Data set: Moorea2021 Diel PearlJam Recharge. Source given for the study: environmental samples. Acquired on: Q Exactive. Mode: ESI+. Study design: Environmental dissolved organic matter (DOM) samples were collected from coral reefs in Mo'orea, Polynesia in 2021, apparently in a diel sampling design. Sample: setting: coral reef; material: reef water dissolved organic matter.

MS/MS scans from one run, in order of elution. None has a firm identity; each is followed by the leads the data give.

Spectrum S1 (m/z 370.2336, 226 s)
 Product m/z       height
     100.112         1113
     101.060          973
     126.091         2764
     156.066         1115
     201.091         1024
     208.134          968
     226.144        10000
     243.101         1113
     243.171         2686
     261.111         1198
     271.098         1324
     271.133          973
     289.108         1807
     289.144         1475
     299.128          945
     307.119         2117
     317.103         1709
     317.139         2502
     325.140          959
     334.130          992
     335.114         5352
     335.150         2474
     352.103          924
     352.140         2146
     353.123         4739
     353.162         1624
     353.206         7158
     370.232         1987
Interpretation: Ion formula probably C18H32N3O5+. Another ion of the same compound would help confirm this.

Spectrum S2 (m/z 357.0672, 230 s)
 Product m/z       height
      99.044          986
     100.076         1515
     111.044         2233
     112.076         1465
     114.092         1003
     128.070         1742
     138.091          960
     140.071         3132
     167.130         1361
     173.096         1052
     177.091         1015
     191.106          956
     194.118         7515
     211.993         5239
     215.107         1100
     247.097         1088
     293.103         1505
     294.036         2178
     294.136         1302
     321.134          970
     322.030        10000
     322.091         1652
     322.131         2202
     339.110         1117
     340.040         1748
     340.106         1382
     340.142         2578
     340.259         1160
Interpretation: Mass differences fit NH3 to 340.040, H2O + NH3 to 322.030. Tentative formulas, best first: C14H18N2O5PS+ (score 0.71, explains 62%); C15H18ClN2O4S+ (score 0.17, explains 58%). If right, neutral C14H17N2O5PS, [M+H]+. Under C14H18N2O5PS+: peaks explained: 340.040 C14H15NO5PS+, 322.030 C14H13NO4PS+, 194.118 C11H16NO2+, 191.106 C12H15O2+, 177.091 C11H13O2+, 173.096 C12H13O+, 140.071 C7H10NO2+, 138.091 C8H12NO+, 128.070 C6H10NO2+, 114.092 C6H12NO+, 112.076 C6H10NO+, 111.044 C6H7O2+, 100.076 C5H10NO+, 99.044 C5H7O2+. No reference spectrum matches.

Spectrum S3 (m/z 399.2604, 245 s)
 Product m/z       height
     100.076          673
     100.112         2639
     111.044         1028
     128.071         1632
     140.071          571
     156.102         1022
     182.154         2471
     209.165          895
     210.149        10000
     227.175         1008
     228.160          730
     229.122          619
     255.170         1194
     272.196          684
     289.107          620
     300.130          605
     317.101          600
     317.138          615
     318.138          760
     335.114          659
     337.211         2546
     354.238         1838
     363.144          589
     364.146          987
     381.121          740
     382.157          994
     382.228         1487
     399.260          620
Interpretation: C19H35N4O5+; most likely C19H34N4O5 as [M+H]+. No structure assigned. Likely class: Carboxylic acids and derivatives. Confidence 0.85.
Peak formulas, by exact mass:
- 100.076 C5H10NO+
- 100.112 C6H14N+
- 111.044 C6H7O2+
- 128.071 C6H10NO2+
- 140.071 C7H10NO2+
- 156.102 C8H14NO2+
- 182.154 C11H20NO+
- 209.165 C12H21N2O+
- 210.149 C12H20NO2+
- 227.175 C12H23N2O2+
- 228.160 C12H22NO3+
- 255.170 C13H23N2O3+
- 272.196 C13H26N3O3+
- 354.238 C18H32N3O4+
- 399.260 precursor

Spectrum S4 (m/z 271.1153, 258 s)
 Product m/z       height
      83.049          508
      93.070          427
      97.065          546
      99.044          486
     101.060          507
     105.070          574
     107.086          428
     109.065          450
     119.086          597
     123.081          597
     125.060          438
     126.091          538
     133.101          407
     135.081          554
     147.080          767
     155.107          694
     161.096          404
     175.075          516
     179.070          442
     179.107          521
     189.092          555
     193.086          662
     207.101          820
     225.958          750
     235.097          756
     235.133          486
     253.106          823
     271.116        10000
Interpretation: Ion formula C11H20NaO6+; adduct and structure open. Likely class: Hydroxy acids and derivatives. Another ion of the same compound would help confirm this. Confidence 0.97.
Peak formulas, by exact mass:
- 83.049 C5H7O+
- 93.070 C7H9+
- 97.065 C6H9O+
- 99.044 C5H7O2+
- 101.060 C5H9O2+
- 105.070 C8H9+
- 107.086 C8H11+
- 109.065 C7H9O+
- 119.086 C9H11+
- 123.081 C8H11O+
- 125.060 C7H9O2+
- 133.101 C10H13+
- 135.081 C9H11O+
- 147.080 C10H11O+
- 155.107 C9H15O2+
- 175.075 C11H11O2+
- 179.070 C10H11O3+
- 179.107 C11H15O2+
- 193.086 C11H13O3+
- 271.116 precursor

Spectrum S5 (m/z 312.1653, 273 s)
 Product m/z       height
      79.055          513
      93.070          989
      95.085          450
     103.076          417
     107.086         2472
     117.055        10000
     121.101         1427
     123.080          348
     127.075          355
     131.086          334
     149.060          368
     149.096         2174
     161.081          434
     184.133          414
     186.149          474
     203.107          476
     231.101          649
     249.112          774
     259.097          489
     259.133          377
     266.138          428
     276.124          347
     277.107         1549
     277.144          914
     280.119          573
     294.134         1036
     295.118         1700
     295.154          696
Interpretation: C12H26NO8+; most likely C12H22O8 as [M+NH4]+. No structure assigned. Confidence 0.85.
Peak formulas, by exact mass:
- 79.055 C6H7+
- 93.070 C7H9+
- 95.085 C7H11+
- 103.076 C5H11O2+
- 107.086 C8H11+
- 117.055 C5H9O3+
- 121.101 C9H13+
- 149.096 C10H13O+
- 161.081 C7H13O4+
- 184.133 C10H18NO2+
- 186.149 C10H20NO2+
Candidates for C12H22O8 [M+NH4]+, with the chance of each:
- COC(=O)COCCOCCOCCOCC(=O)OC (0.16)
- O=C(O)CCOCCOCCOCCOCCC(=O)O (0.06)
- something else (0.78)

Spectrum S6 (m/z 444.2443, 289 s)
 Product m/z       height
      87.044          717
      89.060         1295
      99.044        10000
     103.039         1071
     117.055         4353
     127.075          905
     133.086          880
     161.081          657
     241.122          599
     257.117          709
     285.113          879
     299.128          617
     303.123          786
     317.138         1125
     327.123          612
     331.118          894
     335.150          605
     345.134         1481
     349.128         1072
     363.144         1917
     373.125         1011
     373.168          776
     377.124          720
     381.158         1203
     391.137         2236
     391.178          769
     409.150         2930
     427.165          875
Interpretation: Tentatively O=C(O)CCOCCOCCOCCOCCOCCOCCOCCC(=O)O or a related isomer (C18H34O11, [M+NH4]+). Likely class: Carboxylic acids and derivatives. Confidence 0.51.
Peak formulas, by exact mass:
- 87.044 C4H7O2+
- 89.060 C4H9O2+
- 99.044 C5H7O2+
- 103.039 C4H7O3+
- 117.055 C5H9O3+
- 127.075 C7H11O2+
- 133.086 C6H13O3+
- 161.081 C7H13O4+
- 241.122 C16H17O2+
Candidates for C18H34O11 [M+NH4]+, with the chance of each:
- O=C(O)CCOCCOCCOCCOCCOCCOCCOCCC(=O)O (0.27)
- something else (0.73)

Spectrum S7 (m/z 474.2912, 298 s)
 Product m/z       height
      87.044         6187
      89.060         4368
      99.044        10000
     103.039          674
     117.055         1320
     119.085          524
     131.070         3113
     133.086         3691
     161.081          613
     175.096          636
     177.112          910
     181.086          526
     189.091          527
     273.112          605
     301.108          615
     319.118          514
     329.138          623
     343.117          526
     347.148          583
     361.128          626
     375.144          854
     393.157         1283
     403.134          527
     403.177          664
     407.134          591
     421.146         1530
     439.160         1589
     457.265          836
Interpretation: Tentatively COC(=O)CCOCCOCCOCCOCCOCCOCCOCCOCCO or a related isomer (C20H40O11, [M+NH4]+). Confidence 0.50.
Peak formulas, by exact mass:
- 87.044 C4H7O2+
- 89.060 C4H9O2+
- 99.044 C5H7O2+
- 103.039 C4H7O3+
- 117.055 C5H9O3+
- 119.085 C9H11+
- 131.070 C6H11O3+
- 133.086 C6H13O3+
- 161.081 C7H13O4+
- 175.096 C8H15O4+
- 177.112 C8H17O4+
- 181.086 C10H13O3+
- 189.091 C12H13O2+
- 457.265 C20H41O11+
Candidates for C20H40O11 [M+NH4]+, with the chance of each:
- COC(=O)CCOCCOCCOCCOCCOCCOCCOCCOCCO (0.16)
- something else (0.84)

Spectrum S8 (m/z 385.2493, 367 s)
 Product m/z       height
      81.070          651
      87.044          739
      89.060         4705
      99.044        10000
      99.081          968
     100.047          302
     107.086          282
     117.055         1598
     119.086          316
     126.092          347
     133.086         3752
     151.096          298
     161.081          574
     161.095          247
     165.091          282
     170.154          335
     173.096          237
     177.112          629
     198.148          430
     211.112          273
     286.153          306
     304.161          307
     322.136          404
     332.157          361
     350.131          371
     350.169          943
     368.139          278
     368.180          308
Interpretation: Small ions: 161.081 C7H13O4+, 133.086 C6H13O3+, 117.055 C5H9O3+, 99.081 C6H11O+, 99.044 C5H7O2+, 89.060 C4H9O2+, 87.044 C4H7O2+, 81.070 C6H9+. No formula scored well. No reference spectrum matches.

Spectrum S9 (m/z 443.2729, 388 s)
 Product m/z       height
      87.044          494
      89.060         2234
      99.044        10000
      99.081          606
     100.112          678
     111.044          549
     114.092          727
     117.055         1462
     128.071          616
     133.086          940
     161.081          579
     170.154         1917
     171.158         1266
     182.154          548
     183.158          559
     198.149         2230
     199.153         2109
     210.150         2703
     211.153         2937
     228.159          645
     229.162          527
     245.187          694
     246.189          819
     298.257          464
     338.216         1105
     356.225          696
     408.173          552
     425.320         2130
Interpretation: Small ions: 170.154 C10H20NO+, 161.081 C7H13O4+, 133.086 C6H13O3+, 128.071 C6H10NO2+, 117.055 C5H9O3+, 114.092 C6H12NO+, 111.044 C6H7O2+, 100.112 C6H14N+, 99.081 C6H11O+, 99.044 C5H7O2+, 89.060 C4H9O2+. No formula scored well. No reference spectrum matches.

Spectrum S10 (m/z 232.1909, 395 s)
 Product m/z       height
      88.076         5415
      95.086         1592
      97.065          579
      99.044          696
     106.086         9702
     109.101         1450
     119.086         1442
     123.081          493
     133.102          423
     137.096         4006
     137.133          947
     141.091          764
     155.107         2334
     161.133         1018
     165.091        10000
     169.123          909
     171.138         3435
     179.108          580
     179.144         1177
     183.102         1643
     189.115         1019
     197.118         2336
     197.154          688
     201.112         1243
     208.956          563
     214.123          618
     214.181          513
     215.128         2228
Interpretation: Ion formula C12H26NO3+; adduct and structure open. Likely class: Fatty Acyls. Confidence 1.00.
Peak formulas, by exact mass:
- 88.076 C4H10NO+
- 95.086 C7H11+
- 97.065 C6H9O+
- 99.044 C5H7O2+
- 106.086 C4H12NO2+
- 109.101 C8H13+
- 119.086 C9H11+
- 123.081 C8H11O+
- 137.096 C9H13O+
- 137.133 C10H17+
- 155.107 C9H15O2+
- 161.133 C12H17+
- 169.123 C10H17O2+
- 171.138 C10H19O2+
- 179.144 C12H19O+
- 197.154 C12H21O2+

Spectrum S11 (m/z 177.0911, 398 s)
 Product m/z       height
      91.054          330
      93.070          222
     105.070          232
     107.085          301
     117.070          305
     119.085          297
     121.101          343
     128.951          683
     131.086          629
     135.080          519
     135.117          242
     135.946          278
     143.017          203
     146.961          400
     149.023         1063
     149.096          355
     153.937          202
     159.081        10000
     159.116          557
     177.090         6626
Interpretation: C11H13O2+; most likely C11H12O2 as [M+H]+. No structure assigned. Confidence 0.74.
Peak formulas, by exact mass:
- 131.086 C10H11+
- 135.080 C9H11O+
- 159.081 C11H11O+
- 177.090 precursor

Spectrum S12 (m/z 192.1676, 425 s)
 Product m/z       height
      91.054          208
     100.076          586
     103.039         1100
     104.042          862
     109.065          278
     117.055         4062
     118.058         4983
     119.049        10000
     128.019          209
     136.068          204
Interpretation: Ion formula probably C10H23O3+. The selected precursor is its M+1 isotope peak.

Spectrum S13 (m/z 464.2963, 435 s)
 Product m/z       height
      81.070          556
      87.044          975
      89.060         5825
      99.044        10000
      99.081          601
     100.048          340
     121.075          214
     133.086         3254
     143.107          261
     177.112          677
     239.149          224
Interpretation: Small ions: 133.086 C6H13O3+, 99.081 C6H11O+, 99.044 C5H7O2+, 89.060 C4H9O2+, 87.044 C4H7O2+, 81.070 C6H9+. Tentative formulas, best first: C21H42N3O8+ (score 0.21, explains 86%). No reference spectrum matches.

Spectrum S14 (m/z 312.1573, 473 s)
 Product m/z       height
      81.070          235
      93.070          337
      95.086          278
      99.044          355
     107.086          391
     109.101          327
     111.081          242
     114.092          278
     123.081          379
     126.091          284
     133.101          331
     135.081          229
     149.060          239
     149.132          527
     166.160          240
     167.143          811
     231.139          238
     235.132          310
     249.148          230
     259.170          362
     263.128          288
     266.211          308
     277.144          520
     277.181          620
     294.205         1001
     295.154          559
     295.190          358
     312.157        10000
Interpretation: C17H23NNaO3+; most likely C17H23NO3 as [M+Na]+. No structure assigned. A better scan would help confirm this. Confidence 0.73.
Peak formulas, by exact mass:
- 81.070 C6H9+
- 93.070 C7H9+
- 95.086 C7H11+
- 99.044 C5H7O2+
- 107.086 C8H11+
- 109.101 C8H13+
- 111.081 C7H11O+
- 114.092 C6H12NO+
- 123.081 C8H11O+
- 126.091 C7H12NO+
- 133.101 C10H13+
- 135.081 C9H11O+
- 149.060 C9H9O2+
- 149.132 C11H17+
- 166.160 C11H20N+
- 167.143 C11H19O+
- 231.139 C15H19O2+
- 235.132 C14H19O3+
- 249.148 C15H21O3+
- 259.170 C17H23O2+
- 295.154 C17H22NNaO2+•
- 312.157 precursor

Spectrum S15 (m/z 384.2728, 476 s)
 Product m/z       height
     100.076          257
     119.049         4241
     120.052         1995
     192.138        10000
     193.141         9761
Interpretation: Ion formula probably C24H35N2O2+. The selected precursor is its M+1 isotope peak. Confidence 0.74.
